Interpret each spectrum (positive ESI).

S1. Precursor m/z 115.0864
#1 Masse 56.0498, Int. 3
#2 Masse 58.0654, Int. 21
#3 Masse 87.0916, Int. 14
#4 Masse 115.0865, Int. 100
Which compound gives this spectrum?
Tentatively 1,3-Dimethyl-2-imidazolidinone, CN1CCN(C)C1=O (C5H10N2O, [M+H]+). Retention time: 2.6 min.
Annotated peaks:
56.0498 = C3H6N+ (C2H5NO lost)
58.0654 = C3H8N+ (C2H3NO lost)
87.0916 = C4H11N2+ (CO lost)
115.0865 = precursor
Possible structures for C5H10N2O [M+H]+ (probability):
68% 1,3-Dimethyl-2-imidazolidinone, CN1CCN(C)C1=O
7% 1-methylpiperazin-2-one, CN1CCNCC1=O
25% other

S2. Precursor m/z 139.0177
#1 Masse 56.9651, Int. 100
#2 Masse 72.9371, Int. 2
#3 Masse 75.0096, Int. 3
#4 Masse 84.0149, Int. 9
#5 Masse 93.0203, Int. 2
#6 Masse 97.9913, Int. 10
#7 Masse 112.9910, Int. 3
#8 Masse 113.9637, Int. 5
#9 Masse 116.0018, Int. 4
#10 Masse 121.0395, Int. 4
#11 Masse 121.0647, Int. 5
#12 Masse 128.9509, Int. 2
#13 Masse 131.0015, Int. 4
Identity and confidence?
Probably not a sample metabolite as such: calcium adduct ion, CaC4H7N2O+. Retention time: 2.6 min.

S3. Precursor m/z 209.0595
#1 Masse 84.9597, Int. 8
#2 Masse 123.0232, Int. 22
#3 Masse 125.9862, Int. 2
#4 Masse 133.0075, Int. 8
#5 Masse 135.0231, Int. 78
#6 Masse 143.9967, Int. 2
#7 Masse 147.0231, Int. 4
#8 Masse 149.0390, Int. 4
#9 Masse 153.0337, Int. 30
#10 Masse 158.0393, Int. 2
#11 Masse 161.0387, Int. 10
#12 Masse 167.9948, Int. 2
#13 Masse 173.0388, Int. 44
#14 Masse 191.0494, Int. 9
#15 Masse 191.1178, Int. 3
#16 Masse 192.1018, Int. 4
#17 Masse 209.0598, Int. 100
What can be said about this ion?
Best ion formula, uncertain: C14H9O2+. This scan alone may not settle the call. Retention time: 2.7 min.

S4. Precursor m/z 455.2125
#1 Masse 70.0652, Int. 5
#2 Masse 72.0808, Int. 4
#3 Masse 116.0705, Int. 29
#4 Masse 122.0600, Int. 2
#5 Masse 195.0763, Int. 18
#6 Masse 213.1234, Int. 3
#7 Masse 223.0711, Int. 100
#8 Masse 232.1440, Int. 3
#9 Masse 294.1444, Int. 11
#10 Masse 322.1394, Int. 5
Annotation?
Best ion formula, uncertain: C20H31N4O8+. Another ion of the same compound would help confirm this. Retention time: 2.7 min.
Annotated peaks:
70.0652 = C4H8N+
72.0808 = C4H10N+
116.0705 = C5H10NO2+
195.0763 = C9H11N2O3+
223.0711 = C10H11N2O4+
294.1444 = C14H20N3O4+
322.1394 = C15H20N3O5+

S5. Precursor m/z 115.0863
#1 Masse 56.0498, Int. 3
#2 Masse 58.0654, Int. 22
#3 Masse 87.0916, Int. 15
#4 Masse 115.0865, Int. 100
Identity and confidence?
Tentatively 1,3-Dimethyl-2-imidazolidinone, CN1CCN(C)C1=O (C5H10N2O, [M+H]+). Retention time: 2.7 min.
Annotated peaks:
56.0498 = C3H6N+ (C2H5NO lost)
58.0654 = C3H8N+ (C2H3NO lost)
87.0916 = C4H11N2+ (CO lost)
115.0865 = precursor
Possible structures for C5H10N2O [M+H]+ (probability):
68% 1,3-Dimethyl-2-imidazolidinone, CN1CCN(C)C1=O
7% 1-methylpiperazin-2-one, CN1CCNCC1=O
25% other

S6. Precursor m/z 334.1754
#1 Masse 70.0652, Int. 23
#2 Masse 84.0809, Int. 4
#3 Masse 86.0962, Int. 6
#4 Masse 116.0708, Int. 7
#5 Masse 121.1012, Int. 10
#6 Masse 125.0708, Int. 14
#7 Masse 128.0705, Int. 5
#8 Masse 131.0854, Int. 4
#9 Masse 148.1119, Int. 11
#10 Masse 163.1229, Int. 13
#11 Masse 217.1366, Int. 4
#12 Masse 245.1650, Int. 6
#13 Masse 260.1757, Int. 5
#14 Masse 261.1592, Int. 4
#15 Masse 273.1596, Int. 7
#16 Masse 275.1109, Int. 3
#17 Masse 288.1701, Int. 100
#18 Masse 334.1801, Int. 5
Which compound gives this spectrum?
Best ion formula, uncertain: C17H24N3O4+. This spectrum alone may not be enough to confirm it. Retention time: 2.8 min.
Annotated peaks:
70.0652 = C4H8N+
86.0962 = C5H12N+
116.0708 = C5H10NO2+
121.1012 = C9H13+
125.0708 = C6H9N2O+
128.0705 = C6H10NO2+
148.1119 = C10H14N+
163.1229 = C10H15N2+
245.1650 = C15H21N2O+ (C2H3NO3 lost)
260.1757 = C15H22N3O+ (C2H2O3 lost)
273.1596 = C16H21N2O2+ (CH3NO2 lost)
288.1701 = C16H22N3O2+ (CH2O2 lost)

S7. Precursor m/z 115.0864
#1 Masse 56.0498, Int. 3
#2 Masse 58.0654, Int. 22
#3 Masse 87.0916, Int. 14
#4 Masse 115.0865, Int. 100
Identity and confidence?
Tentatively 1,3-Dimethyl-2-imidazolidinone, CN1CCN(C)C1=O (C5H10N2O, [M+H]+). Retention time: 2.8 min.
Annotated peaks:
56.0498 = C3H6N+ (C2H5NO lost)
58.0654 = C3H8N+ (C2H3NO lost)
87.0916 = C4H11N2+ (CO lost)
115.0865 = precursor
Possible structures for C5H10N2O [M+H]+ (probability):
68% 1,3-Dimethyl-2-imidazolidinone, CN1CCN(C)C1=O
7% 1-methylpiperazin-2-one, CN1CCNCC1=O
25% other

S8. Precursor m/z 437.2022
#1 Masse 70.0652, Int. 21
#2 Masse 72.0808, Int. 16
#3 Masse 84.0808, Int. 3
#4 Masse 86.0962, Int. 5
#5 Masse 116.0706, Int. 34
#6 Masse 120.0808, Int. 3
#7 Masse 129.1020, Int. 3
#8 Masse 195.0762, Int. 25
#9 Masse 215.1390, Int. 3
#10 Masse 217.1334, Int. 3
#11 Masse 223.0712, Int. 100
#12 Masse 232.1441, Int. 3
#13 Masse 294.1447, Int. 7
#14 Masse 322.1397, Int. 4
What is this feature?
Best ion formula, uncertain: C20H29N4O7+. Retention time: 2.8 min.
Annotated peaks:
70.0652 = C4H8N+
72.0808 = C4H10N+
86.0962 = C5H12N+
116.0706 = C5H10NO2+
195.0762 = C9H11N2O3+
223.0712 = C10H11N2O4+
294.1447 = C14H20N3O4+

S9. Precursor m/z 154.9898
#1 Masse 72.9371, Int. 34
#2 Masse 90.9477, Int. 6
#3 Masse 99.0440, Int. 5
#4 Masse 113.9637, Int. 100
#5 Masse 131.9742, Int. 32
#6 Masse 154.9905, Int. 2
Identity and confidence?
Likely inorganic or metal-containing ion. Retention time: 2.8 min.

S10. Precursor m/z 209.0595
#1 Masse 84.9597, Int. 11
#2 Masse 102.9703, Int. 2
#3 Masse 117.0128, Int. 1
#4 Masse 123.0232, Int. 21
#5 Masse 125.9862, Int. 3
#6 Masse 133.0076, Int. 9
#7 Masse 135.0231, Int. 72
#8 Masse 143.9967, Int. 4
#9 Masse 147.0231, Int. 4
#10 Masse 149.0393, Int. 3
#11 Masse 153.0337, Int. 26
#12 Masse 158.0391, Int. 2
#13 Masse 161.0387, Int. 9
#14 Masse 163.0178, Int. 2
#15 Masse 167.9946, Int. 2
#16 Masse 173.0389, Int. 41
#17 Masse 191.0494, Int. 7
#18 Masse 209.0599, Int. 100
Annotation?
Best ion formula, uncertain: C14H9O2+. This scan alone may not settle the call. Retention time: 2.9 min.

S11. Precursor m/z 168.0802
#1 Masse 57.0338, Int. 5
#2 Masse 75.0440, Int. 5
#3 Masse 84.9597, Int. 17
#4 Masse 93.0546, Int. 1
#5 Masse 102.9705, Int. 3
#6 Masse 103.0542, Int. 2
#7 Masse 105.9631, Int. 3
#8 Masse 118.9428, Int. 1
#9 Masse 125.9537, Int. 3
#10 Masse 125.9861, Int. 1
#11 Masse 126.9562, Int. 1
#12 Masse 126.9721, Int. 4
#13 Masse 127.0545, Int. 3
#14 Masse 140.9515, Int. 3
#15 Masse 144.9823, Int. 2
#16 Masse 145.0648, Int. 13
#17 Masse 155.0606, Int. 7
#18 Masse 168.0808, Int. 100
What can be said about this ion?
Low-mass fragments fit 127.0545 C10H7+, 103.0542 C8H7+, 93.0546 C3H9O3+, 75.0440 C3H7O2+. Retention time: 2.9 min.

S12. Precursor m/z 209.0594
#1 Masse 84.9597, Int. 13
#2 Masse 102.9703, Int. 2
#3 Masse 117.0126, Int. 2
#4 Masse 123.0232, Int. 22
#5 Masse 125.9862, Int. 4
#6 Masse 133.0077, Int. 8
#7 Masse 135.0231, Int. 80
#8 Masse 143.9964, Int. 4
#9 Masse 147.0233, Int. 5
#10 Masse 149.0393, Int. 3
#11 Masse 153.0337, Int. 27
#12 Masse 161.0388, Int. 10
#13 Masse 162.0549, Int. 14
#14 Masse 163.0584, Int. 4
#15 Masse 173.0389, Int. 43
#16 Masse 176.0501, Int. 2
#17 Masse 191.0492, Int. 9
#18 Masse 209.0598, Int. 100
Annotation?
Probably not a sample metabolite as such: calcium adduct ion, CaC8H13N2O2+. Retention time: 3.0 min.

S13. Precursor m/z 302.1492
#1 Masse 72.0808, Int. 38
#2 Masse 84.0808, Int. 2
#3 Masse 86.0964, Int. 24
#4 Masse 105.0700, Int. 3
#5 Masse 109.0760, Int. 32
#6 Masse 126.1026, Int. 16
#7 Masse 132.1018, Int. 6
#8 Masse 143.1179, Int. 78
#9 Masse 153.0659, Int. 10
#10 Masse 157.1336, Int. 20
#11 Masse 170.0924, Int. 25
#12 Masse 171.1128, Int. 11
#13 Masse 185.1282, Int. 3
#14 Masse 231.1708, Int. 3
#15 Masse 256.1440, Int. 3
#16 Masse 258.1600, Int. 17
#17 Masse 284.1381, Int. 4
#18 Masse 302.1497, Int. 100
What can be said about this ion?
Best ion formula, uncertain: C16H20N3O3+. Retention time: 3.0 min.
Annotated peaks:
72.0808 = C4H10N+
86.0964 = C5H12N+
109.0760 = C6H9N2+
126.1026 = C6H12N3+
132.1018 = C6H14NO2+
143.1179 = C7H15N2O+
153.0659 = C7H9N2O2+
170.0924 = C7H12N3O2+
171.1128 = C8H15N2O2+
258.1600 = C15H20N3O+ (CO2 lost)
302.1497 = precursor

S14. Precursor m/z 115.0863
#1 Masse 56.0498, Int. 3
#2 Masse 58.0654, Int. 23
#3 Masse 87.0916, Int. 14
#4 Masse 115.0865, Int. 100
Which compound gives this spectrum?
Tentatively 1,3-Dimethyl-2-imidazolidinone, CN1CCN(C)C1=O (C5H10N2O, [M+H]+). Retention time: 3.0 min.
Annotated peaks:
56.0498 = C3H6N+ (C2H5NO lost)
58.0654 = C3H8N+ (C2H3NO lost)
87.0916 = C4H11N2+ (CO lost)
115.0865 = precursor
Possible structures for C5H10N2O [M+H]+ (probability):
68% 1,3-Dimethyl-2-imidazolidinone, CN1CCN(C)C1=O
7% 1-methylpiperazin-2-one, CN1CCNCC1=O
25% other

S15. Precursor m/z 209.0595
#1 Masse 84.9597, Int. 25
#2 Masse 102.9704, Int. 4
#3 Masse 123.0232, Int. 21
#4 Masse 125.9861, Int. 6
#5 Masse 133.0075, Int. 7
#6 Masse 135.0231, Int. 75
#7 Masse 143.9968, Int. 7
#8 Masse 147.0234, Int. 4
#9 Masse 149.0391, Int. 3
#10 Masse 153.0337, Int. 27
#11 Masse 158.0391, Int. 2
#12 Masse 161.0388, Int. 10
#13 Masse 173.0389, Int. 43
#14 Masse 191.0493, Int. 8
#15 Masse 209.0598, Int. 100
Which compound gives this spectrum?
Probably not a sample metabolite as such: calcium adduct ion, CaC8H13N2O2+. This scan alone may not settle the call. Retention time: 3.1 min.

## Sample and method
Species: Panthera tigris
Mass spectrometer: Q Exactive
Preparation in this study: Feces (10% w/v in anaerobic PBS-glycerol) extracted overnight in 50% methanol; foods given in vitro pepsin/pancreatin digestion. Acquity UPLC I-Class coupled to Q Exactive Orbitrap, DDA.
Method: LC-MS/MS, Q Exactive, DDA
Extract: 50% methanol
Material: feces
Study: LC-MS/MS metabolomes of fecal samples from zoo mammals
Tags: Feces
